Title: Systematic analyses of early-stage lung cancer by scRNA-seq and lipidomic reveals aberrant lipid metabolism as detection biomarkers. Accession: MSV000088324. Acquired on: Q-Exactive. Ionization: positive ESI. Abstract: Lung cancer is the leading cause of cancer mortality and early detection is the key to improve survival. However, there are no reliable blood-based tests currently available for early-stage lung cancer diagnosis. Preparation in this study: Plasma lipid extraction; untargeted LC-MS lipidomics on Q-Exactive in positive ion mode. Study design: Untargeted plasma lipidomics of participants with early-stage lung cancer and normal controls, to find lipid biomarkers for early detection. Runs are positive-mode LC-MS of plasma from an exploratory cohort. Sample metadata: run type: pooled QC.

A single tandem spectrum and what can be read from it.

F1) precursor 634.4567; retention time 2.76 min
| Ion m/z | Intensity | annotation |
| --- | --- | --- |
| 59.061 | 62 |  |
| 64.924 | 4 |  |
| 71.086 | 7 | C5H11+ |
| 87.045 | 25 | C4H7O2+ |
| 88.113 | 19 |  |
| 89.060 | 100 | C4H9O2+ |
| 91.932 | 18 |  |
| 102.128 | 8 |  |
| 133.086 | 50 | C6H13O3+ |
| 160.097 | 6 | C7H14NO3+ |
| 177.113 | 14 | C8H17O4+ |
| 221.139 | 4 |  |
| 581.727 | 4 |  |
| 617.429 | 9 | C33H61O10+ (NH3 lost) |
ID: [M+NH4]+ of C33H60O10; probably Nonoxynol-9, CCCCCCCCCc1ccc(OCCOCCOCCOCCOCCOCCOCCOCCOCCO)cc1 or a near isomer. A better scan would help confirm this.
Ranked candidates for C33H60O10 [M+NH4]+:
- 36% Nonoxynol-9, CCCCCCCCCc1ccc(OCCOCCOCCOCCOCCOCCOCCOCCOCCO)cc1
- 8% CCC(C)CC(C)(CC)c1ccc(OCCOCCOCCOCCOCCOCCOCCOCCOCCO)cc1
- 8% CCC(C)CCC(CC)c1ccc(OCCOCCOCCOCCOCCOCCOCCOCCOCCO)cc1
- 6% CCCCCCC(C)(C)c1ccc(OCCOCCOCCOCCOCCOCCOCCOCCOCCO)cc1
- 3% CCCCCC(C)(CC)c1ccc(OCCOCCOCCOCCOCCOCCOCCOCCOCCO)cc1
- 39% not listed
